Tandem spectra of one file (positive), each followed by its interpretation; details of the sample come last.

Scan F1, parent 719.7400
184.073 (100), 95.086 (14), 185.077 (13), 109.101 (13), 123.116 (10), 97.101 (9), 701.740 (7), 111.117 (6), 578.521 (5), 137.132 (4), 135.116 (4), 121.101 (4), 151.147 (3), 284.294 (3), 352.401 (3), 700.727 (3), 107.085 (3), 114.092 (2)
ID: Small ions: 111.117 C8H15+, 97.101 C7H13+. No confident formula. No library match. RT 4116 s.

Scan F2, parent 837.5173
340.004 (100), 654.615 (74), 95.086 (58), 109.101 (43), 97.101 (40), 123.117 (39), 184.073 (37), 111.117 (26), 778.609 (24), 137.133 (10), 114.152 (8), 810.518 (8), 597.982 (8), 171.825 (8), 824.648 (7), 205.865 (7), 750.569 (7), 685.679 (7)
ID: Small ions: 111.117 C8H15+, 97.101 C7H13+, 95.086 C7H11+. No confident formula. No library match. RT 4114 s.

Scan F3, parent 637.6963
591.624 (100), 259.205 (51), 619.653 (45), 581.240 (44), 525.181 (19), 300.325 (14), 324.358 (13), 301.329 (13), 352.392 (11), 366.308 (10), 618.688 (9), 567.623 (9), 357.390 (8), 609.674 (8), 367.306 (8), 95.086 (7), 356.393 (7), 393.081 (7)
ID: Small ions: 95.086 C7H11+. No confident formula. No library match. RT 4127 s.

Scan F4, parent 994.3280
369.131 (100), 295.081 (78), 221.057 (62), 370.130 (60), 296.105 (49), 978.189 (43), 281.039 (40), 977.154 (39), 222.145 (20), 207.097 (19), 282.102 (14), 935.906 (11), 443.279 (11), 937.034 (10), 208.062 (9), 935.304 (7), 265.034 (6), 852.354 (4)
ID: Likely siloxane background ion. A better scan would help confirm this. RT 4089 s.

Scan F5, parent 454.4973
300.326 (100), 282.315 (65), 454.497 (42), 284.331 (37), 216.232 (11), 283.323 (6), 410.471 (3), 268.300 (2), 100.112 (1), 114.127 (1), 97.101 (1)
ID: Peaks explained: 300.326 C19H42NO+, 284.331 C19H42N+, 282.315 C19H40N+. C30H64NO+; most likely C30H64NO as [M]+. No structure assigned. RT 4129 s.

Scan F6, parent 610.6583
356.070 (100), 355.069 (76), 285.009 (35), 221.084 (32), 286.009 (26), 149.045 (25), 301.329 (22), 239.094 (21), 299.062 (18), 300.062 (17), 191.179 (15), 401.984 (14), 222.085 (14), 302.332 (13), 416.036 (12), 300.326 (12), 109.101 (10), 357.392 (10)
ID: Likely siloxane background ion. A better scan would help confirm this. RT 4099 s.

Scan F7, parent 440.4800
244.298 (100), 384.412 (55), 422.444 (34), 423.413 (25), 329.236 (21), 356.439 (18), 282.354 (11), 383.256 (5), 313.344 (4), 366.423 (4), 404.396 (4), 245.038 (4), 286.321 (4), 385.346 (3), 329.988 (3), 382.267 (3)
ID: Composition C29H62NO+; not identified further. A better scan would help confirm this. RT 4115 s.

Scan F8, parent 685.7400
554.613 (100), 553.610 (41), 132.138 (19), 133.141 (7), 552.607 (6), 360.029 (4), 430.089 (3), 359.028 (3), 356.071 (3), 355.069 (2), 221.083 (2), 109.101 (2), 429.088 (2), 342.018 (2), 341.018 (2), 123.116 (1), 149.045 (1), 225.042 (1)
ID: Likely inorganic or metal-containing ion. A better scan would help confirm this. RT 4093 s.

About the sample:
Organism: Homo sapiens
MS platform: LTQ Orbitrap Velos
Preparation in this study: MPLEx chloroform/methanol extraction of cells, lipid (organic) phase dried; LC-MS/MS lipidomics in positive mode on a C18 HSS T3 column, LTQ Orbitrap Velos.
Method: lipidomics LC-MS/MS, HSST3 column, positive mode
Material: primary lung fibroblasts
Time: 24 h
Treatment: icMERS-CoV infection
Dataset: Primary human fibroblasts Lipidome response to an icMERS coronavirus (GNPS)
